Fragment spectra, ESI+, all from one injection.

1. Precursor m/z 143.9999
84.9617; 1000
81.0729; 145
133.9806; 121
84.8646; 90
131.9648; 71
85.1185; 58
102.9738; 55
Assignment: Reads as inorganic or metal-containing ion. This scan alone may not settle the call. RT = 1.1 min

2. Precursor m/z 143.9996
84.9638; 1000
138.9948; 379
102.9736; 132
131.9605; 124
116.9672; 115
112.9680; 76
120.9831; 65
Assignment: Reads as inorganic or metal-containing ion. RT = 1.2 min

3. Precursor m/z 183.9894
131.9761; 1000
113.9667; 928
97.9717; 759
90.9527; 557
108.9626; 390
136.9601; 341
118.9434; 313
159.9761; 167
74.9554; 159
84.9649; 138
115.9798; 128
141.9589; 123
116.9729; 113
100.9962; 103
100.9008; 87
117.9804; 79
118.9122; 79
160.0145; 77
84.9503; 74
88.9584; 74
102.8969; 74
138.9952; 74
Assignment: Reads as inorganic or metal-containing ion. RT = 1.2 min

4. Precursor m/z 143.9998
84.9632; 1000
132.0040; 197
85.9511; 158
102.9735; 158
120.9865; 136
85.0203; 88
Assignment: Reads as inorganic or metal-containing ion. RT = 1.3 min

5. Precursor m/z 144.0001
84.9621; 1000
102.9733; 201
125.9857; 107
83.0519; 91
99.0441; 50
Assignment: Reads as inorganic or metal-containing ion. This scan alone may not settle the call. RT = 1.3 min

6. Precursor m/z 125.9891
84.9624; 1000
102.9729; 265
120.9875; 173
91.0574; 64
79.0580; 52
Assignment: Reads as inorganic or metal-containing ion. This scan alone may not settle the call. RT = 1.4 min

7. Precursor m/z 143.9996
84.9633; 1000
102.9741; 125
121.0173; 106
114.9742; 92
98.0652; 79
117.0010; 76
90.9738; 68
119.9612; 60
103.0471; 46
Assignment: Reads as inorganic or metal-containing ion. RT = 1.4 min

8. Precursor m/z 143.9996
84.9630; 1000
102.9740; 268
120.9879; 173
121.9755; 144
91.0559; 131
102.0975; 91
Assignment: Reads as inorganic or metal-containing ion. RT = 1.4 min

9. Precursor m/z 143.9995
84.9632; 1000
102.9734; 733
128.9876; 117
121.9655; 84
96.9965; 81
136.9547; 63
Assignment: Reads as inorganic or metal-containing ion. RT = 1.5 min

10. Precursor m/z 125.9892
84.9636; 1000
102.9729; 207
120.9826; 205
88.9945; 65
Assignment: Reads as inorganic or metal-containing ion. This scan alone may not settle the call. RT = 1.6 min

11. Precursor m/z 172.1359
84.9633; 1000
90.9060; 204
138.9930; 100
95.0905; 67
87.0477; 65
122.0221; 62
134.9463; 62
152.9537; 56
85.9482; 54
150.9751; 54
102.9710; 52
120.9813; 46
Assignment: Reads as inorganic or metal-containing ion. RT = 1.7 min

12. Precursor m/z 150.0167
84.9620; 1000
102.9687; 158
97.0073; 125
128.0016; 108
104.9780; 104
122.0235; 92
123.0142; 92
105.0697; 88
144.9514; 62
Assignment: Reads as inorganic or metal-containing ion. RT = 1.7 min

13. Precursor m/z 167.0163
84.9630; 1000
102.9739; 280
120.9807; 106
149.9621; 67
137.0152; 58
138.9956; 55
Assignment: Reads as inorganic or metal-containing ion. RT = 1.8 min

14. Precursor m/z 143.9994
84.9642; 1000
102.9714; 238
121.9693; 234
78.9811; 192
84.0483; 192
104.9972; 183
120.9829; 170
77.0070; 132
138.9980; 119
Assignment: Reads as inorganic or metal-containing ion. This scan alone may not settle the call. RT = 1.8 min

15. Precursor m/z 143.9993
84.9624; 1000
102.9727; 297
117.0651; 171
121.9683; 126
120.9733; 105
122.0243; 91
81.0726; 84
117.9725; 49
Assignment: Reads as inorganic or metal-containing ion. This scan alone may not settle the call. RT = 1.9 min

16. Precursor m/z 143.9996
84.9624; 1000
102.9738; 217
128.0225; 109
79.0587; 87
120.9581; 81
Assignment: Reads as inorganic or metal-containing ion. This scan alone may not settle the call. RT = 1.9 min

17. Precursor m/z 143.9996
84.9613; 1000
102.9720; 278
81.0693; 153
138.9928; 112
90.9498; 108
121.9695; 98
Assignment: Reads as inorganic or metal-containing ion. RT = 1.9 min

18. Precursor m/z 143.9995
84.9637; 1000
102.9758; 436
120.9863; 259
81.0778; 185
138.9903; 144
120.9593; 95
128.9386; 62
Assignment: Reads as inorganic or metal-containing ion. RT = 1.9 min

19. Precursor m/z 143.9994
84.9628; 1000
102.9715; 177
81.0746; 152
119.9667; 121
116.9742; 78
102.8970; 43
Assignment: Reads as inorganic or metal-containing ion. RT = 2.0 min

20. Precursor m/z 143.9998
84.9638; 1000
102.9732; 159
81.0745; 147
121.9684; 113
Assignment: Reads as inorganic or metal-containing ion. This scan alone may not settle the call. RT = 2.0 min

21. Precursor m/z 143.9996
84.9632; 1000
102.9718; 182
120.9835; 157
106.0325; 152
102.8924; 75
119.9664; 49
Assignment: Reads as inorganic or metal-containing ion. RT = 2.0 min

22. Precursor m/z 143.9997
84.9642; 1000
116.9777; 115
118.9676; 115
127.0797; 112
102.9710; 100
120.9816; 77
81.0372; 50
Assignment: Reads as inorganic or metal-containing ion. RT = 2.0 min

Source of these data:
Sample origin: Mus musculus
MS platform: maXis
Preparation in this study: Tissue homogenized with a bead in 50% methanol (aqueous), then 3:1 dichloromethane:methanol (organic). Kinetex C8 column, water/acetonitrile with 0.1% formic acid, maXis Impact HD QTOF, positive mode, data-dependent MS/MS.
Study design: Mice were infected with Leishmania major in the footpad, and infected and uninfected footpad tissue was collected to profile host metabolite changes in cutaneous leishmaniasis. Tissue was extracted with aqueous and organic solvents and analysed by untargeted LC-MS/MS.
Sample: material: ear tissue
Study: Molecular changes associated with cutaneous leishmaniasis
